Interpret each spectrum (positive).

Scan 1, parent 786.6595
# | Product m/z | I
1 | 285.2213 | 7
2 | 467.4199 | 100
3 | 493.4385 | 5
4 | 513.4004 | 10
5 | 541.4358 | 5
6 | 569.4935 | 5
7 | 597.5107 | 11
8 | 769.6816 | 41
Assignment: Tentative composition C49H88NO6+. Observed at 1529 s.

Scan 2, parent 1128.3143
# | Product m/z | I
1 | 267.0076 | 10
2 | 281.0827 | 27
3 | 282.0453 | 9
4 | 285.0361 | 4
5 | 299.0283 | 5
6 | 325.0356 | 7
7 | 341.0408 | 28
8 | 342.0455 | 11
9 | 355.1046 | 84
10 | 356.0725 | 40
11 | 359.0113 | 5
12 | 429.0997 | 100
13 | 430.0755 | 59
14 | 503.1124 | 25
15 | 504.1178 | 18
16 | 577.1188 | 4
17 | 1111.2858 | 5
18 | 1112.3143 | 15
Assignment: Reads as siloxane background ion. A better scan would help confirm this. Observed at 1530 s.

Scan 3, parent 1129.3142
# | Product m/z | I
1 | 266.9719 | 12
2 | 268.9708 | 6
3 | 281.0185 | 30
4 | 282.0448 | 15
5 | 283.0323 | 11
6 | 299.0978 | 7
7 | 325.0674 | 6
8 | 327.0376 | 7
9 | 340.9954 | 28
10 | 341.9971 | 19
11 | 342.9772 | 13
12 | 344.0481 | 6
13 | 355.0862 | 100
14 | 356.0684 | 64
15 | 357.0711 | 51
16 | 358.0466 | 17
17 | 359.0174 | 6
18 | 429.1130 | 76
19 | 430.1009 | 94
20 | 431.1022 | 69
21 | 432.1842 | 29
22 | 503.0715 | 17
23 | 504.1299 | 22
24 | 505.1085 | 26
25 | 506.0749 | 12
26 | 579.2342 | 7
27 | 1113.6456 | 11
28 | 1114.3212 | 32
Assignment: Reads as siloxane background ion. A better scan would help confirm this. Observed at 1531 s.

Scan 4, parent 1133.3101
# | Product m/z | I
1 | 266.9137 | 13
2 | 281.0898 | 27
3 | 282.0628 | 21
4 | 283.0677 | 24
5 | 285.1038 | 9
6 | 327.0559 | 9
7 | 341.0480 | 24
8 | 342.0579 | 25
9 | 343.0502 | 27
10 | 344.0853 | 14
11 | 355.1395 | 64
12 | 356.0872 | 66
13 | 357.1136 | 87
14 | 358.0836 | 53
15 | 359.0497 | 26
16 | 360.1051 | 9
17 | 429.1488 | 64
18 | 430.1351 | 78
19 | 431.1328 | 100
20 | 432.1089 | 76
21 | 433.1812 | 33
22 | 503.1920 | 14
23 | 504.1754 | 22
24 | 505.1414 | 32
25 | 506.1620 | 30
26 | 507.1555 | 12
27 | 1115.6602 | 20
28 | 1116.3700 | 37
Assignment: Reads as siloxane background ion. A better scan would help confirm this. Observed at 1533 s.

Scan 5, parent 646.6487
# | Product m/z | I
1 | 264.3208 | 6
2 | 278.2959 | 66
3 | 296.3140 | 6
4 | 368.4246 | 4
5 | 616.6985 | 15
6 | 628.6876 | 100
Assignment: Composition C43H84NO2+; not identified further. A better scan would help confirm this. Some main peaks are unassigned, so the spectrum may be mixed. Observed at 1535 s.

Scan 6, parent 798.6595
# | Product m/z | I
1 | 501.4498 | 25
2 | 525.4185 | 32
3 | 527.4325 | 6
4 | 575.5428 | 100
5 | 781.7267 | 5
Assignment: Composition C50H88NO6+; not identified further. Class: Glycerolipids. A better scan would help confirm this. Observed at 1536 s.
Fragment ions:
  501.4498 = C30H61O5+
  525.4185 = C34H55NO3+•
  527.4325 = C31H59O6+

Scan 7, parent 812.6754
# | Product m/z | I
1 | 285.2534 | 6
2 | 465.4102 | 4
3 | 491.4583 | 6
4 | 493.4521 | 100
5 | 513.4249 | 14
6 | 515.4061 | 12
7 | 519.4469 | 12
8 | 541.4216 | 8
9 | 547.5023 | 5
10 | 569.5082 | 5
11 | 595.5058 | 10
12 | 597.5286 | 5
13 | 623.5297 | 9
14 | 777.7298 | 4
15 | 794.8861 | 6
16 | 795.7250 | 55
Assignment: Tentative composition C51H90NO6+. Observed at 1536 s.

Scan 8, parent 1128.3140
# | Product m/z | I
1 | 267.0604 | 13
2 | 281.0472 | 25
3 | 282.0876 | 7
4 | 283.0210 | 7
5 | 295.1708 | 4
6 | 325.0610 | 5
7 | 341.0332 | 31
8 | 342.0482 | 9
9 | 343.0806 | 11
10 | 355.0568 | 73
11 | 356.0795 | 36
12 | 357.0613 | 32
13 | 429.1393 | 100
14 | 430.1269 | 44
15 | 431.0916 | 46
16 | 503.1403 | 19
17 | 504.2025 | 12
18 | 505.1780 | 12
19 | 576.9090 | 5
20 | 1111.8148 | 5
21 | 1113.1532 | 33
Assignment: Reads as siloxane background ion. A better scan would help confirm this. Observed at 1537 s.

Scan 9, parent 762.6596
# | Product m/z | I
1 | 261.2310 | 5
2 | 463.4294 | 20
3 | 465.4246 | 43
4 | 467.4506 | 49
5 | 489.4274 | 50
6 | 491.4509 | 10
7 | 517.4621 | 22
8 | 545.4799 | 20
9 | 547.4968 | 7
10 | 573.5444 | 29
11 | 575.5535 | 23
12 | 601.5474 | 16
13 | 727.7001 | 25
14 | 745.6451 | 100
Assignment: Composition C47H88NO6+; not identified further. A better scan would help confirm this. Observed at 1538 s.

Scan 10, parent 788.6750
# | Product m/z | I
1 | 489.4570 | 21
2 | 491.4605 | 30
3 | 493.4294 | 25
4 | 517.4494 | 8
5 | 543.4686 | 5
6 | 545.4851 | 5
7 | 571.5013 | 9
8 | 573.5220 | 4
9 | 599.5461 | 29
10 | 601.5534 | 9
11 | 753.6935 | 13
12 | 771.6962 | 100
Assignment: Tentative composition C49H90NO6+. A better scan would help confirm this. Some main peaks are unassigned, so the spectrum may be mixed. Observed at 1538 s.

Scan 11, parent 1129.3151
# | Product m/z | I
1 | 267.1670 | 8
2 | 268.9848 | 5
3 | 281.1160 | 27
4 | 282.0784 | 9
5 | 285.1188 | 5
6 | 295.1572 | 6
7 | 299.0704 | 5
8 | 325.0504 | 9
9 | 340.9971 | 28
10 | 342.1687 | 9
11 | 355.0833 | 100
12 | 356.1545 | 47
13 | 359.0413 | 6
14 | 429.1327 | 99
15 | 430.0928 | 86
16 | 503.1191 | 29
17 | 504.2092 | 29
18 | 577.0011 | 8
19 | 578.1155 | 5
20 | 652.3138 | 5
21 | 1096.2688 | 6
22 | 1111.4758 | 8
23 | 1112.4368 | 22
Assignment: Reads as siloxane background ion. A better scan would help confirm this. Observed at 1540 s.

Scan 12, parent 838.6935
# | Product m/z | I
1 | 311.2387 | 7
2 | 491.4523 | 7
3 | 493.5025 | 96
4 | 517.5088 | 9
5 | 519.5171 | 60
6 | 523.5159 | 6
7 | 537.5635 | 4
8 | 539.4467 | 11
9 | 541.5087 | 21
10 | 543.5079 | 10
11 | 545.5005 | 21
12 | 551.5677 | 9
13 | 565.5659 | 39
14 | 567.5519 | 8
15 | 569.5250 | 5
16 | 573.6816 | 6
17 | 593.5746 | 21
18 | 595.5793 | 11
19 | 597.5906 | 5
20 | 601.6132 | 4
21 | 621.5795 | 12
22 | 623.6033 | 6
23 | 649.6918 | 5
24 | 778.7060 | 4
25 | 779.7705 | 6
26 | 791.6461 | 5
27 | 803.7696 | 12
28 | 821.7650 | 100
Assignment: Composition C53H92NO6+; not identified further. A better scan would help confirm this. Observed at 1543 s.

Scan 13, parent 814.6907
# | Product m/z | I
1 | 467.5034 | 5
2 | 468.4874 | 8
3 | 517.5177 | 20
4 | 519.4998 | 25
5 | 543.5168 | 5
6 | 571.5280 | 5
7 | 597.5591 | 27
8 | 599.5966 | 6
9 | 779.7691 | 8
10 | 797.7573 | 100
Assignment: Tentative composition C51H92NO6+. A better scan would help confirm this. Some main peaks are unassigned, so the spectrum may be mixed. Observed at 1544 s.

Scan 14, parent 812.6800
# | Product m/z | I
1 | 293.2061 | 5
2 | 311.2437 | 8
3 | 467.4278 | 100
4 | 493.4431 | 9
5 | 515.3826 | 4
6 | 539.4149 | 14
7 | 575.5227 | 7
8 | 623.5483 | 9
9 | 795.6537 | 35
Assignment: Tentative composition C51H90NO6+. A better scan would help confirm this. Observed at 1545 s.

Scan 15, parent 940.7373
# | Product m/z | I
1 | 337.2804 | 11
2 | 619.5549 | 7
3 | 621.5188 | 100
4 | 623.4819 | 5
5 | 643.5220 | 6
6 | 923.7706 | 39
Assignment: Tentative composition C61H98NO6+. Observed at 1545 s.

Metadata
Sample origin: Homo sapiens
Acquired on: LTQ Velos ETD
Preparation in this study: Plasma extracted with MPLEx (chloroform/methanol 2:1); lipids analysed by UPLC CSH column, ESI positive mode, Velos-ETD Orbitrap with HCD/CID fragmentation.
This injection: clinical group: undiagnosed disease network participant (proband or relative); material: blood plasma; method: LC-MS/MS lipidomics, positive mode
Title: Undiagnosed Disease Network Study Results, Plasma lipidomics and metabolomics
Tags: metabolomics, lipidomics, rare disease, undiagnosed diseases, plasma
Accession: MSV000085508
